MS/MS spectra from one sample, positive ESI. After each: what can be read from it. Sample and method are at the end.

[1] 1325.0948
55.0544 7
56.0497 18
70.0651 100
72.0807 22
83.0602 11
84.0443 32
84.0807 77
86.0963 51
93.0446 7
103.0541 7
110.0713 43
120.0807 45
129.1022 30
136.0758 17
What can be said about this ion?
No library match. No formula scored well. Low-mass fragments fit 136.0758 C8H10NO+, 129.1022 C6H13N2O+, 120.0807 C8H10N+, 110.0713 C5H8N3+, 103.0541 C8H7+, 93.0446 C5H5N2+, 86.0963 C5H12N+, 84.0807 C5H10N+, 84.0443 C4H6NO+, 83.0602 C4H7N2+, 72.0807 C4H10N+, 70.0651 C4H8N+, 56.0497 C3H6N+, 55.0544 C4H7+. Commonly read as 136.0758 (tyrosine immonium), 120.0807 (phenylalanine immonium), 110.0713 (histidine immonium), though other structures fit. Observed at 312 s.

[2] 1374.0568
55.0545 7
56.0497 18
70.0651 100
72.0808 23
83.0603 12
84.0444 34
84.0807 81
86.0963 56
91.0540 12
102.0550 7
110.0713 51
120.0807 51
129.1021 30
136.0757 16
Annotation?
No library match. No formula scored well. Low-mass fragments fit 136.0757 C8H10NO+, 129.1021 C6H13N2O+, 120.0807 C8H10N+, 110.0713 C5H8N3+, 102.0550 C4H8NO2+, 91.0540 C7H7+, 86.0963 C5H12N+, 84.0807 C5H10N+, 84.0444 C4H6NO+, 83.0603 C4H7N2+, 72.0808 C4H10N+, 70.0651 C4H8N+, 56.0497 C3H6N+, 55.0545 C4H7+. Commonly read as 136.0757 (tyrosine immonium), 120.0807 (phenylalanine immonium), 110.0713 (histidine immonium), though other structures fit. Observed at 310 s.

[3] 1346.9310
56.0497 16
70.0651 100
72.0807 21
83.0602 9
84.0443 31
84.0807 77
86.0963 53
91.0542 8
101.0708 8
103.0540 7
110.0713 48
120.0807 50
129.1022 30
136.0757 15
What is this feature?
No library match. No formula scored well. Low-mass fragments fit 136.0757 C8H10NO+, 129.1022 C6H13N2O+, 120.0807 C8H10N+, 110.0713 C5H8N3+, 103.0540 C8H7+, 101.0708 C4H9N2O+, 91.0542 C7H7+, 86.0963 C5H12N+, 84.0807 C5H10N+, 84.0443 C4H6NO+, 83.0602 C4H7N2+, 72.0807 C4H10N+, 70.0651 C4H8N+, 56.0497 C3H6N+. Commonly read as 120.0807 (phenylalanine immonium), 110.0713 (histidine immonium), 86.0963 (leucine or isoleucine immonium), though other structures fit. Observed at 308 s.

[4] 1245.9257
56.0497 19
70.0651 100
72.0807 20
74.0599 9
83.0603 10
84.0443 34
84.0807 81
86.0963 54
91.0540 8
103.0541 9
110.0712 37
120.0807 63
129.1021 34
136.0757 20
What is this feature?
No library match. No formula scored well. Low-mass fragments fit 136.0757 C8H10NO+, 129.1021 C6H13N2O+, 120.0807 C8H10N+, 110.0712 C5H8N3+, 103.0541 C8H7+, 91.0540 C7H7+, 86.0963 C5H12N+, 84.0807 C5H10N+, 84.0443 C4H6NO+, 83.0603 C4H7N2+, 74.0599 C3H8NO+, 72.0807 C4H10N+, 70.0651 C4H8N+, 56.0497 C3H6N+. Commonly read as 136.0757 (tyrosine immonium), 120.0807 (phenylalanine immonium), 110.0712 (histidine immonium), though other structures fit. Observed at 310 s.

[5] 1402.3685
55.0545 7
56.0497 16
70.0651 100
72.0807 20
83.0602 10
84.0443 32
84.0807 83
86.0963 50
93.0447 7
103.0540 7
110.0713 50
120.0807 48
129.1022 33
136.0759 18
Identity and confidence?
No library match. No formula scored well. Low-mass fragments fit 136.0759 C8H10NO+, 129.1022 C6H13N2O+, 120.0807 C8H10N+, 110.0713 C5H8N3+, 103.0540 C8H7+, 93.0447 C5H5N2+, 86.0963 C5H12N+, 84.0807 C5H10N+, 84.0443 C4H6NO+, 83.0602 C4H7N2+, 72.0807 C4H10N+, 70.0651 C4H8N+, 56.0497 C3H6N+, 55.0545 C4H7+. Commonly read as 136.0759 (tyrosine immonium), 120.0807 (phenylalanine immonium), 110.0713 (histidine immonium), though other structures fit. Observed at 309 s.

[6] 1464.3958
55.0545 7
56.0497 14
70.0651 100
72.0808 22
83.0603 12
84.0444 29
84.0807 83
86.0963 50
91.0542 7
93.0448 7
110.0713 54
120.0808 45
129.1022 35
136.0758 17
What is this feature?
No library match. No formula scored well. Low-mass fragments fit 136.0758 C8H10NO+, 129.1022 C6H13N2O+, 120.0808 C8H10N+, 110.0713 C5H8N3+, 93.0448 C5H5N2+, 91.0542 C7H7+, 86.0963 C5H12N+, 84.0807 C5H10N+, 84.0444 C4H6NO+, 83.0603 C4H7N2+, 72.0808 C4H10N+, 70.0651 C4H8N+, 56.0497 C3H6N+, 55.0545 C4H7+. Commonly read as 136.0758 (tyrosine immonium), 120.0808 (phenylalanine immonium), 110.0713 (histidine immonium), though other structures fit. Observed at 310 s.

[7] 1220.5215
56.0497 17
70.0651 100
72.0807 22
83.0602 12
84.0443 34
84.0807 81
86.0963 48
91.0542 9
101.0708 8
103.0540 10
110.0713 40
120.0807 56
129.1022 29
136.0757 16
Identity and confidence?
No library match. No formula scored well. Low-mass fragments fit 136.0757 C8H10NO+, 129.1022 C6H13N2O+, 120.0807 C8H10N+, 110.0713 C5H8N3+, 103.0540 C8H7+, 101.0708 C4H9N2O+, 91.0542 C7H7+, 86.0963 C5H12N+, 84.0807 C5H10N+, 84.0443 C4H6NO+, 83.0602 C4H7N2+, 72.0807 C4H10N+, 70.0651 C4H8N+, 56.0497 C3H6N+. Commonly read as 136.0757 (tyrosine immonium), 120.0807 (phenylalanine immonium), 110.0713 (histidine immonium), though other structures fit. Observed at 309 s.

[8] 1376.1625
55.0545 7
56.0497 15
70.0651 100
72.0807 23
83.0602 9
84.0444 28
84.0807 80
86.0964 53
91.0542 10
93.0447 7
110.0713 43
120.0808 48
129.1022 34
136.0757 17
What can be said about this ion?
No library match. No formula scored well. Low-mass fragments fit 136.0757 C8H10NO+, 129.1022 C6H13N2O+, 120.0808 C8H10N+, 110.0713 C5H8N3+, 93.0447 C5H5N2+, 91.0542 C7H7+, 86.0964 C5H12N+, 84.0807 C5H10N+, 84.0444 C4H6NO+, 83.0602 C4H7N2+, 72.0807 C4H10N+, 70.0651 C4H8N+, 56.0497 C3H6N+, 55.0545 C4H7+. Commonly read as 136.0757 (tyrosine immonium), 120.0808 (phenylalanine immonium), 110.0713 (histidine immonium), though other structures fit. Observed at 310 s.

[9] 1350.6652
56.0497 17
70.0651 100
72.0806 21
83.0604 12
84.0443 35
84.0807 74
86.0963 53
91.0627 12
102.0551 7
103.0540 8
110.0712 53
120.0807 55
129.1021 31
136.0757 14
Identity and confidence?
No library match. No formula scored well. Low-mass fragments fit 136.0757 C8H10NO+, 129.1021 C6H13N2O+, 120.0807 C8H10N+, 110.0712 C5H8N3+, 103.0540 C8H7+, 102.0551 C4H8NO2+, 86.0963 C5H12N+, 84.0807 C5H10N+, 84.0443 C4H6NO+, 83.0604 C4H7N2+, 72.0806 C4H10N+, 70.0651 C4H8N+, 56.0497 C3H6N+. Commonly read as 120.0807 (phenylalanine immonium), 110.0712 (histidine immonium), 86.0963 (leucine or isoleucine immonium), though other structures fit. Observed at 312 s.

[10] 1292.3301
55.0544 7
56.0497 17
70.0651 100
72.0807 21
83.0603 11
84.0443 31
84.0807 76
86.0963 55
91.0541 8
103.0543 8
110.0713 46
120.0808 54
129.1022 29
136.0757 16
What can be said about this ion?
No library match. No formula scored well. Low-mass fragments fit 136.0757 C8H10NO+, 129.1022 C6H13N2O+, 120.0808 C8H10N+, 110.0713 C5H8N3+, 103.0543 C8H7+, 91.0541 C7H7+, 86.0963 C5H12N+, 84.0807 C5H10N+, 84.0443 C4H6NO+, 83.0603 C4H7N2+, 72.0807 C4H10N+, 70.0651 C4H8N+, 56.0497 C3H6N+, 55.0544 C4H7+. Commonly read as 136.0757 (tyrosine immonium), 120.0808 (phenylalanine immonium), 110.0713 (histidine immonium), though other structures fit. Observed at 308 s.

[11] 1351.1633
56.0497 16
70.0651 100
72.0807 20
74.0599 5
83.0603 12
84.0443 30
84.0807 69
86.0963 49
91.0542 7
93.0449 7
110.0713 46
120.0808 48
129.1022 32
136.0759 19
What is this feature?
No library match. No formula scored well. Low-mass fragments fit 136.0759 C8H10NO+, 129.1022 C6H13N2O+, 120.0808 C8H10N+, 110.0713 C5H8N3+, 93.0449 C5H5N2+, 91.0542 C7H7+, 86.0963 C5H12N+, 84.0807 C5H10N+, 84.0443 C4H6NO+, 83.0603 C4H7N2+, 74.0599 C3H8NO+, 72.0807 C4H10N+, 70.0651 C4H8N+, 56.0497 C3H6N+. Commonly read as 136.0759 (tyrosine immonium), 120.0808 (phenylalanine immonium), 110.0713 (histidine immonium), though other structures fit. Observed at 311 s.

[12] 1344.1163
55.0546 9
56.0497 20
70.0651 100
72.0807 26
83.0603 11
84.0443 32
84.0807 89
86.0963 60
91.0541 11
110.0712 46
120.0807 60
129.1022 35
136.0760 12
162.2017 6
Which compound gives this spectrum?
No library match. No formula scored well. Low-mass fragments fit 136.0760 C8H10NO+, 129.1022 C6H13N2O+, 120.0807 C8H10N+, 110.0712 C5H8N3+, 91.0541 C7H7+, 86.0963 C5H12N+, 84.0807 C5H10N+, 84.0443 C4H6NO+, 83.0603 C4H7N2+, 72.0807 C4H10N+, 70.0651 C4H8N+, 56.0497 C3H6N+, 55.0546 C4H7+. Commonly read as 120.0807 (phenylalanine immonium), 110.0712 (histidine immonium), 86.0963 (leucine or isoleucine immonium), though other structures fit. Observed at 312 s.

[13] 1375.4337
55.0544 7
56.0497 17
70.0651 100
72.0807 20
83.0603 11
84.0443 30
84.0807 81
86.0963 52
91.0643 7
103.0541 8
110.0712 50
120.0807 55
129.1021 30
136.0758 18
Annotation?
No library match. No formula scored well. Low-mass fragments fit 136.0758 C8H10NO+, 129.1021 C6H13N2O+, 120.0807 C8H10N+, 110.0712 C5H8N3+, 103.0541 C8H7+, 86.0963 C5H12N+, 84.0807 C5H10N+, 84.0443 C4H6NO+, 83.0603 C4H7N2+, 72.0807 C4H10N+, 70.0651 C4H8N+, 56.0497 C3H6N+, 55.0544 C4H7+. Commonly read as 136.0758 (tyrosine immonium), 120.0807 (phenylalanine immonium), 110.0712 (histidine immonium), though other structures fit. Observed at 311 s.

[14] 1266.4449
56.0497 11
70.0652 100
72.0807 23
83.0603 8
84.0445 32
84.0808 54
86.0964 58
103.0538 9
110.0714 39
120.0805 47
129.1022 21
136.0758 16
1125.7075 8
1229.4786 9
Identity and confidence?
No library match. No formula scored well. Low-mass fragments fit 136.0758 C8H10NO+, 129.1022 C6H13N2O+, 120.0805 C8H10N+, 110.0714 C5H8N3+, 103.0538 C8H7+, 86.0964 C5H12N+, 84.0808 C5H10N+, 84.0445 C4H6NO+, 83.0603 C4H7N2+, 72.0807 C4H10N+, 70.0652 C4H8N+, 56.0497 C3H6N+. Commonly read as 136.0758 (tyrosine immonium), 120.0805 (phenylalanine immonium), 110.0714 (histidine immonium), though other structures fit. Observed at 308 s.

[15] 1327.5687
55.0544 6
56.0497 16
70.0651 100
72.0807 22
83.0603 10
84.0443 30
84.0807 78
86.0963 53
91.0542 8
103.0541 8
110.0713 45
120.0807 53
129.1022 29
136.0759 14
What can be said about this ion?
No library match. No formula scored well. Low-mass fragments fit 136.0759 C8H10NO+, 129.1022 C6H13N2O+, 120.0807 C8H10N+, 110.0713 C5H8N3+, 103.0541 C8H7+, 91.0542 C7H7+, 86.0963 C5H12N+, 84.0807 C5H10N+, 84.0443 C4H6NO+, 83.0603 C4H7N2+, 72.0807 C4H10N+, 70.0651 C4H8N+, 56.0497 C3H6N+, 55.0544 C4H7+. Commonly read as 120.0807 (phenylalanine immonium), 110.0713 (histidine immonium), 86.0963 (leucine or isoleucine immonium), though other structures fit. Observed at 309 s.

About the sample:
Sample origin: Mus musculus
Mass spectrometer: Q Exactive
Extract: 70% methanol
Material: blood serum
Dataset: BAAT knockout mouse metabolome
